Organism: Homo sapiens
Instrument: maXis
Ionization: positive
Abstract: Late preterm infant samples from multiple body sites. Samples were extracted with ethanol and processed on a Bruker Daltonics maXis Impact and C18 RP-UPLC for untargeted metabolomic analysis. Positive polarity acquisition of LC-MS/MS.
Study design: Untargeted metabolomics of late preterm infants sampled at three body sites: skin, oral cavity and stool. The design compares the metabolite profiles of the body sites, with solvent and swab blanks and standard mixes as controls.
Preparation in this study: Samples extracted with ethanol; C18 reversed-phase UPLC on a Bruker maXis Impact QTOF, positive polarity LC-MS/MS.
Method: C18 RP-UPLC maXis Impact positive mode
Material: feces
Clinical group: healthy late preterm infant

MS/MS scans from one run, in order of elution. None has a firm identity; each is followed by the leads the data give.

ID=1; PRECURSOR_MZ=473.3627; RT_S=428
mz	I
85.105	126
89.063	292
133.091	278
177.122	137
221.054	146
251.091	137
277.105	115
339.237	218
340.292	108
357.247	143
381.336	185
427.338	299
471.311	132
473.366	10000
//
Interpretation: Best ion formula, uncertain: C30H49O4+. A better scan would help confirm this.

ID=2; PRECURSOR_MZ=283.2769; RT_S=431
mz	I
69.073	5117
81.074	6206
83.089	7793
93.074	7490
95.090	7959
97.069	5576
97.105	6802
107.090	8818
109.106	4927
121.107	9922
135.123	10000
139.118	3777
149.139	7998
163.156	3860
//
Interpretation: Not annotated.

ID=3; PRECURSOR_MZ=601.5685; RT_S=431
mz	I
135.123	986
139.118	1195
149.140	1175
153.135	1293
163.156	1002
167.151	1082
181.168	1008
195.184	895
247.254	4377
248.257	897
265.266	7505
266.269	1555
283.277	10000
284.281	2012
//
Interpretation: Low-mass fragments fit 163.156 C6H19N4O+, 149.140 C5H17N4O+.

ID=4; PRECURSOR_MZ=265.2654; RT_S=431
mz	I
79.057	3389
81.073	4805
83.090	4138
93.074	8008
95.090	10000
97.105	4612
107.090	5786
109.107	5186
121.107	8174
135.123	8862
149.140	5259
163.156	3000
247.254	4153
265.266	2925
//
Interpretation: Best ion formula, uncertain: C17H33N2+. Much of the strong signal is not assigned to this ion.

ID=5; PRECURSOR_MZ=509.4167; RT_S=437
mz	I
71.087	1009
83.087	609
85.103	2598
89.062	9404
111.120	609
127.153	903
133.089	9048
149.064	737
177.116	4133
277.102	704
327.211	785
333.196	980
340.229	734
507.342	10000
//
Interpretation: Low-mass fragments fit 83.087 C6H11+, 71.087 C5H11+.

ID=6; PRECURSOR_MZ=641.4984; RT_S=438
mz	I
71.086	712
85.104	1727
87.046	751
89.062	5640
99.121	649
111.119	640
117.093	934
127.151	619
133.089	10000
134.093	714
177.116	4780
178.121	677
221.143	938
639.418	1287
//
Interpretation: Low-mass fragments fit 87.046 C4H7O2+, 71.086 C5H11+.

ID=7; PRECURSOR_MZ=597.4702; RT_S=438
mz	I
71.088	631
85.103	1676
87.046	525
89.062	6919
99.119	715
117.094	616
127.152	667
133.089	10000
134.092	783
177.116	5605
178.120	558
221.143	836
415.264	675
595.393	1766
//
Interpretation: Low-mass fragments fit 89.062 C4H9O2+, 85.103 C6H13+. Commonly read as 89.062 (polyethylene glycol unit), though other structures fit.

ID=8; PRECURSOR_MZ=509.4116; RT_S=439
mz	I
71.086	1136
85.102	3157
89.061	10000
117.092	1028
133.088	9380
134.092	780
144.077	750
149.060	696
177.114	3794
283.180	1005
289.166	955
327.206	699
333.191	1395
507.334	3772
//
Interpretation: Best ion formula, uncertain: C27H57O8+. (p = 0.52).
Possible structures for C27H56O8 [M+H]+ (probability): CCCCCCCCCCCCCOCCOCCOCCOCCOCCOCCOCCO, p=0.21 | CC(C)CCCCCCCCCCOCCOCCOCCOCCOCCOCCOCCO, p=0.04 | none of these, p=0.75

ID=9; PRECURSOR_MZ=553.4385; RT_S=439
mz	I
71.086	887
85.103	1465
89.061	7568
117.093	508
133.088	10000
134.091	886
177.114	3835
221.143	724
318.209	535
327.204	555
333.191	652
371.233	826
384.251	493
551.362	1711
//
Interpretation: C29H61O9+; most likely C29H60O9 as [M+H]+. No structure assigned. Class: Organooxygen compounds. A better scan would help confirm this. (p = 0.84).
Possible structures for C29H60O9 [M+H]+ (probability): CCCCCCCCCCCCCOCCOCCOCCOCCOCCOCCOCCOCCO, p=0.19 | none of these, p=0.81

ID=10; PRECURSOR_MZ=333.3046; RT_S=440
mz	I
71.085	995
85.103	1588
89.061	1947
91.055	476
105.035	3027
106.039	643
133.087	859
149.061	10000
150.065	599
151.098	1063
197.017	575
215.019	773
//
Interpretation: Best ion formula, uncertain: C19H41O4+. A better scan would help confirm this. Much of the strong signal is not assigned to this ion.

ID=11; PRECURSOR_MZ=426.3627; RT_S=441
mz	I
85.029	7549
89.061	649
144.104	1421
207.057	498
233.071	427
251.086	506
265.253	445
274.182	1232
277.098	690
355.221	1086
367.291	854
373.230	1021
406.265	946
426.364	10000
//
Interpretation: Losses from the precursor: C3H9N to 367.291. The ion is C25H48NO4+. Class: Fatty Acyls. A better scan would help confirm this. (p = 0.97)

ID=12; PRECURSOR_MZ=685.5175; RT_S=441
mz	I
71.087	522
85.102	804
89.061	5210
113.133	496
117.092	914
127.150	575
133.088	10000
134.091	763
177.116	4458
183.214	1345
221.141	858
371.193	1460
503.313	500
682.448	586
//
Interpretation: C35H73O12+; most likely C35H72O12 as [M+H]+. No structure assigned. Class: Organooxygen compounds. (p = 0.89).
Possible structures for C35H72O12 [M+H]+ (probability): CCCCCCCCCCCCCOCCOCCOCCOCCOCCOCCOCCOCCOCCOCCOCCO, p=0.42 | CC(C)CCCCCCCCCCOCCOCCOCCOCCOCCOCCOCCOCCOCCOCCOCCO, p=0.05 | none of these, p=0.53

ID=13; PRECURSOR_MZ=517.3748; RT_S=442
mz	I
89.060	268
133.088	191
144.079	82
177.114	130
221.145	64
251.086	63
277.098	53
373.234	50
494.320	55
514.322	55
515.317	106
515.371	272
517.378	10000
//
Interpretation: The ion is C26H54NaO8+. Another ion of the same compound would help confirm this.

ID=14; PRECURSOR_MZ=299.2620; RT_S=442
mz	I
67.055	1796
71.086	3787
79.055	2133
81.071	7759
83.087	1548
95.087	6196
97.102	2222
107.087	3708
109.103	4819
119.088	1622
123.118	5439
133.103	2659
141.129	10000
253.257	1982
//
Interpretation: Losses from the precursor: CH2O2 to 253.257. [M+H]+ of C18H34O3; best candidate, uncertain: 10-Oxooctadecanoic acid, CCCCCCCCC(=O)CCCCCCCCC(=O)O. Class: Fatty Acyls. A better scan would help confirm this. (p = 0.57).
Possible structures for C18H34O3 [M+H]+ (probability): 10-Oxooctadecanoic acid, CCCCCCCCC(=O)CCCCCCCCC(=O)O, p=0.57 | none of these, p=0.43

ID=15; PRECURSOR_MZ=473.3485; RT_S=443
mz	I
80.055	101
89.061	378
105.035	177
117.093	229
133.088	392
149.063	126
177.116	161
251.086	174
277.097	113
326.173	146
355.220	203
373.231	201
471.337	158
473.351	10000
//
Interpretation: Best ion formula, uncertain: C24H50NaO7+. A better scan would help confirm this.

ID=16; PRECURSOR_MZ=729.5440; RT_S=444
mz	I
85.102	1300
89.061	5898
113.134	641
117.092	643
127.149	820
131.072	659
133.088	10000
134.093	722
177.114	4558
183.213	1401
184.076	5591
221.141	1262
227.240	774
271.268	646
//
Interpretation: Low-mass fragments fit 127.149 C9H19+, 113.134 C8H17+, 89.061 C4H9O2+, 85.102 C6H13+. Commonly read as 89.061 (polyethylene glycol unit), though other structures fit.

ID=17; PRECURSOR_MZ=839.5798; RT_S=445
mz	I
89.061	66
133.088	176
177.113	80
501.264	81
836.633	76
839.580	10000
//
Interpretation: Best ion formula, uncertain: C41H84NaO15+. A better scan would help confirm this. (p = 0.68).
Possible structures for C41H84O15 [M+Na]+ (probability): CCCCCCCCCCCCCOCCOCCOCCOCCOCCOCCOCCOCCOCCOCCOCCOCCOCCOCCO, p=0.29 | CC(C)CCCCCCCCCCOCCOCCOCCOCCOCCOCCOCCOCCOCCOCCOCCOCCOCCOCCO, p=0.03 | none of these, p=0.68

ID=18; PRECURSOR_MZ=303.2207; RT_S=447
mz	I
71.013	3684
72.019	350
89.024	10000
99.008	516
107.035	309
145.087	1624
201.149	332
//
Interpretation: C16H31O5+; most likely C16H30O5 as [M+H]+. No structure assigned. A better scan would help confirm this. (p = 0.81).
Possible structures for C16H30O5 [M+H]+ (probability): dibutyl 2-butoxybutanedioate, CCCCOC(=O)CC(OCCCC)C(=O)OCCCC, p=0.42 | bis(2-methylpropyl) 2-(2-methylpropoxy)butanedioate, CC(C)COC(=O)CC(OCC(C)C)C(=O)OCC(C)C, p=0.07 | none of these, p=0.51

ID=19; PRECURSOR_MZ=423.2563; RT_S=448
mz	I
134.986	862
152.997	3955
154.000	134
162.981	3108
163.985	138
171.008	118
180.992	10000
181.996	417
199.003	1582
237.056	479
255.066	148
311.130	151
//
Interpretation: Best ion formula, uncertain: C20H40O7P+. A better scan would help confirm this. Much of the strong signal is not assigned to this ion.

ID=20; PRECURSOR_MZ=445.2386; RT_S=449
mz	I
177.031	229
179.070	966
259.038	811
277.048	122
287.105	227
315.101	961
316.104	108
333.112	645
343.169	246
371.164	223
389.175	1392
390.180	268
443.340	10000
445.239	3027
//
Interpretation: Losses from the precursor: C4H8 to 389.175. Best ion formula, uncertain: C20H39NaO7P+. A better scan would help confirm this. Much of the strong signal is not assigned to this ion.

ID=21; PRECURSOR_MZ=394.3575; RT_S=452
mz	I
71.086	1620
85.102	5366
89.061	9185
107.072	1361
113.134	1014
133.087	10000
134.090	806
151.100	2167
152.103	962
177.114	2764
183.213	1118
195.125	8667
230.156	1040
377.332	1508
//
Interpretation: Losses from the precursor: NH3 to 377.332. [M+NH4]+ of C21H44O5; a weak lead is 2-[2-[2-(2-tridecoxyethoxy)ethoxy]ethoxy]ethanol, CCCCCCCCCCCCCOCCOCCOCCOCCO or something close to it. Class: Organooxygen compounds. A better scan would help confirm this. (p = 0.55).
Possible structures for C21H44O5 [M+NH4]+ (probability): 2-[2-[2-(2-tridecoxyethoxy)ethoxy]ethoxy]ethanol, CCCCCCCCCCCCCOCCOCCOCCOCCO, p=0.55 | none of these, p=0.45

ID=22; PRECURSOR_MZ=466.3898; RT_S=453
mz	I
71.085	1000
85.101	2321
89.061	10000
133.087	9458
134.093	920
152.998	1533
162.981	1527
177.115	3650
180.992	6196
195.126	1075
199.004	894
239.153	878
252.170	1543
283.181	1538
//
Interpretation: Low-mass fragments fit 89.061 C4H9O2+, 85.101 C6H13+, 71.085 C5H11+. Commonly read as 89.061 (polyethylene glycol unit), though other structures fit.

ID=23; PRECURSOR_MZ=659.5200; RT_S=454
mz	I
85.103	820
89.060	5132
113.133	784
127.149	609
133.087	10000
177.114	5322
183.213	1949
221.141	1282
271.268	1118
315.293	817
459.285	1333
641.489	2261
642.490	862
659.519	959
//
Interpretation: Low-mass fragments fit 127.149 C9H19+, 113.133 C8H17+, 89.060 C4H9O2+, 85.103 C6H13+. Commonly read as 89.060 (polyethylene glycol unit), though other structures fit.

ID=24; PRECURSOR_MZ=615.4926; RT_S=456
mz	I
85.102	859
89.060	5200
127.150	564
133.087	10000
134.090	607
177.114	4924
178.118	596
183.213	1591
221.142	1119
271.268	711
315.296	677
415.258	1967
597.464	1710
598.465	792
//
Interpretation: Low-mass fragments fit 127.150 C9H19+, 89.060 C4H9O2+, 85.102 C6H13+. Commonly read as 89.060 (polyethylene glycol unit), though other structures fit.

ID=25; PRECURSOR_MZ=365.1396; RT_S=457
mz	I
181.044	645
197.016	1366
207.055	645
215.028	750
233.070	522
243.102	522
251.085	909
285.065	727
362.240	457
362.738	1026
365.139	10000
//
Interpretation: Best ion formula, uncertain: C20H22NaO5+. A better scan would help confirm this.

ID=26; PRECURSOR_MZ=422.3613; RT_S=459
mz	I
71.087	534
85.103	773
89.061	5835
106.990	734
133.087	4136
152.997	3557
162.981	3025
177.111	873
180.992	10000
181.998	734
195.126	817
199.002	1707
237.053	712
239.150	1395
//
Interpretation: Low-mass fragments fit 89.061 C4H9O2+, 85.103 C6H13+, 71.087 C5H11+. Commonly read as 89.061 (polyethylene glycol unit), though other structures fit.

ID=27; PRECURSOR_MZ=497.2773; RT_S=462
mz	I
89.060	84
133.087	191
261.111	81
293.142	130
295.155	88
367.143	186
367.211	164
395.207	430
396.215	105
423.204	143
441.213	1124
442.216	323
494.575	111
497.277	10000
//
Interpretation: Losses from the precursor: C4H8 to 441.213. Best ion formula, uncertain: C24H42NaO9+. A better scan would help confirm this. (p = 0.69)

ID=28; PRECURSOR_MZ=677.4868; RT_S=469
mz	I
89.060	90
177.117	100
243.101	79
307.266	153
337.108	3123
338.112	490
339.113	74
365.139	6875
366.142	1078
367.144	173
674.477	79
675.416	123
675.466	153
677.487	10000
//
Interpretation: Best ion formula, uncertain: C34H70NaO11+. Another ion of the same compound would help confirm this.

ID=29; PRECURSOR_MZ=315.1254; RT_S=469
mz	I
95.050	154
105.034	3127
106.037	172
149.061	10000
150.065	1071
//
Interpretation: Likely Diethylene glycol dibenzoate, O=C(OCCOCCOC(=O)c1ccccc1)c1ccccc1 or a close isomer (C18H18O5, [M+H]+). (p = 0.89).
Possible structures for C18H18O5 [M+H]+ (probability): Diethylene glycol dibenzoate, O=C(OCCOCCOC(=O)c1ccccc1)c1ccccc1, p=0.45 | none of these, p=0.55
